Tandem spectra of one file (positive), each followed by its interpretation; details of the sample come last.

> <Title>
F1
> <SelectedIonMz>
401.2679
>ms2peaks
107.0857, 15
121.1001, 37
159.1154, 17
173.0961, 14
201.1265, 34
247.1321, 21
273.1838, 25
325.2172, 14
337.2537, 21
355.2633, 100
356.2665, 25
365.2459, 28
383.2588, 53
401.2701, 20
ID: Precursor loses 2 H2O to 365.2459. Likely formula C25H36O4 ([M+H]+, ion C25H37O4+). RT 3.6 min.

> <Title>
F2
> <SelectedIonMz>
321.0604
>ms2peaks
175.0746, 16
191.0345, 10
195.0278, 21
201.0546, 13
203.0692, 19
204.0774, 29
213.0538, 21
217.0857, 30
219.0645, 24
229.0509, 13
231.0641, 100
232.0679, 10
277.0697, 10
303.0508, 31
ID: Likely formula C15H12O8 ([M+H]+, ion C15H13O8+). RT 3.4 min.

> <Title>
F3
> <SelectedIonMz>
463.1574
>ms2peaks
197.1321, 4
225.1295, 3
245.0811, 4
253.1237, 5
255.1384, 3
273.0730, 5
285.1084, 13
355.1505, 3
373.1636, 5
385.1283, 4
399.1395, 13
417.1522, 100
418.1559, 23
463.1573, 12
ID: Precursor loses CH2O2 + H2O to 399.1395. Best ion formula, uncertain: C21H28NaO10+. RT 3.5 min.

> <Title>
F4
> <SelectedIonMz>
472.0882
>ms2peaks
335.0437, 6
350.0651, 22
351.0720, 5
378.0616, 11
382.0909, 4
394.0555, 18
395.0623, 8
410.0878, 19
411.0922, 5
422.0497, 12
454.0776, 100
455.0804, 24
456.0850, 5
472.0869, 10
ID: Reads as iron adduct ion (FeC18H26NO10+). RT 2.6 min.

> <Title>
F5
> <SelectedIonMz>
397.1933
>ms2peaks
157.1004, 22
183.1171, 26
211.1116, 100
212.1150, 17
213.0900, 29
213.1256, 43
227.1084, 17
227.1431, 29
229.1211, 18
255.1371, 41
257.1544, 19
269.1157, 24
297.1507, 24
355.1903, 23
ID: By mass alone: 157.1004 C12H13+. RT 3.4 min.

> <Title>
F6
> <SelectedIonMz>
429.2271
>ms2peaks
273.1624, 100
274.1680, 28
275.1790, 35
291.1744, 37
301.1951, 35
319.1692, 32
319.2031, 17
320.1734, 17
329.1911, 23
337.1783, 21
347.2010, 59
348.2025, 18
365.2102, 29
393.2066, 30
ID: Precursor loses CH2O2 + H2O to 365.2102. Best ion formula, uncertain: C25H33O6+. RT 3.6 min.

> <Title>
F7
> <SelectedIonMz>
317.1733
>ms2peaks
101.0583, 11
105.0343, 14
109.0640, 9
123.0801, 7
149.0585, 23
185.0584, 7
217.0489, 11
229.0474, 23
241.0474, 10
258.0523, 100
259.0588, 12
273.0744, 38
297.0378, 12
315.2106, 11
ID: Best ion formula, uncertain: C19H25O4+. A better scan would help confirm this. Much of the strong signal is not assigned to this ion. RT 3.7 min.

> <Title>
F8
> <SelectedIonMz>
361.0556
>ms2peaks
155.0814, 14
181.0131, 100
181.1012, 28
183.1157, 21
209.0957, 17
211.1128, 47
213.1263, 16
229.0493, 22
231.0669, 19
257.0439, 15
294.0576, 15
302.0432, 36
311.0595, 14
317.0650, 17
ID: Precursor loses CO2 to 317.0650. Best ion formula, uncertain: C17H13O9+. RT 3.3 min.

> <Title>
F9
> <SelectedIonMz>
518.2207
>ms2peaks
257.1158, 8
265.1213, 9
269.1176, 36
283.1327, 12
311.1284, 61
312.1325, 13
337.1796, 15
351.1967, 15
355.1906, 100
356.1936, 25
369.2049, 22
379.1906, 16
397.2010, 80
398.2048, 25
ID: Best ion formula, uncertain: C27H36NO7S+. RT 3.4 min.

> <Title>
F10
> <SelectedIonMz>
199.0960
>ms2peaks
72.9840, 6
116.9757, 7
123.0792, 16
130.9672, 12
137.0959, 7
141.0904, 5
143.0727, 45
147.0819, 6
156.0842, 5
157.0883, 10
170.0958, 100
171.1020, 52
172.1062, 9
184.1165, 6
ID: Best ion formula, uncertain: C10H15O4+. A better scan would help confirm this. Much of the strong signal is not assigned to this ion. RT 3.1 min.

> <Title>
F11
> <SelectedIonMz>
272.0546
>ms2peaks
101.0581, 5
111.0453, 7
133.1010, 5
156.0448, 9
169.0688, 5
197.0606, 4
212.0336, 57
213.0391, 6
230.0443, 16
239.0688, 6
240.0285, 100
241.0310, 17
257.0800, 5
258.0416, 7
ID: Precursor loses CH4O to 240.0285, C2H2O to 230.0443, C2H4O2 to 212.0336. Likely formula C14H9NO5 ([M+H]+, ion C14H10NO5+). RT 3.3 min.

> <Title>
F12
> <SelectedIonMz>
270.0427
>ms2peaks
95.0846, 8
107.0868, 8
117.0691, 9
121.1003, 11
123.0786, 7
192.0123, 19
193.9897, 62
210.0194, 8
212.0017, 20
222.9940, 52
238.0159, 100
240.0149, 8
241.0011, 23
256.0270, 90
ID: Precursor loses CH4O to 238.0159. By mass alone: 117.0691 C9H9+, 95.0846 C7H11+. RT 3.0 min.

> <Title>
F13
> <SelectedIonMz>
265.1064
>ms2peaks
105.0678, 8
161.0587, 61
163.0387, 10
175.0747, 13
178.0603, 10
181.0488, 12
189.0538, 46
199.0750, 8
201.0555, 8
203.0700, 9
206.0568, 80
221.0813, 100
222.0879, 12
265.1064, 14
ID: Likely formula C14H16O5 ([M+H]+, ion C14H17O5+). A better scan would help confirm this. RT 3.1 min.

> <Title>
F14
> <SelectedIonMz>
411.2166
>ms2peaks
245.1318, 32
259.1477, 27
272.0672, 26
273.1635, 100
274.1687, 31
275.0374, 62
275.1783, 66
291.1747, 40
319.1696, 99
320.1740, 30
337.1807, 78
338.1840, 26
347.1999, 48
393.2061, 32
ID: Precursor loses CH2O2 + H2O to 347.1999. Ion formula C25H31O5+; adduct and structure open. RT 3.5 min.

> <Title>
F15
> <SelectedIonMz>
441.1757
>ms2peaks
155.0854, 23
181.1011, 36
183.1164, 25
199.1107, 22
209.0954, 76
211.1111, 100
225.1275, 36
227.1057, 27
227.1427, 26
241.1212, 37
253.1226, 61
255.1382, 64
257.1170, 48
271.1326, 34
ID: Likely formula C21H28O10 ([M+H]+, ion C21H29O10+). RT 3.3 min.

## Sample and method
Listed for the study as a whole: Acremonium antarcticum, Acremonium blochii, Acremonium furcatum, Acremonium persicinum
MS platform: impact HD
Preparation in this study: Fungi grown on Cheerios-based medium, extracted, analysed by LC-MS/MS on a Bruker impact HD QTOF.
Medium: Cheerios-based medium
Method: LC-MS/MS, Bruker impact HD
Data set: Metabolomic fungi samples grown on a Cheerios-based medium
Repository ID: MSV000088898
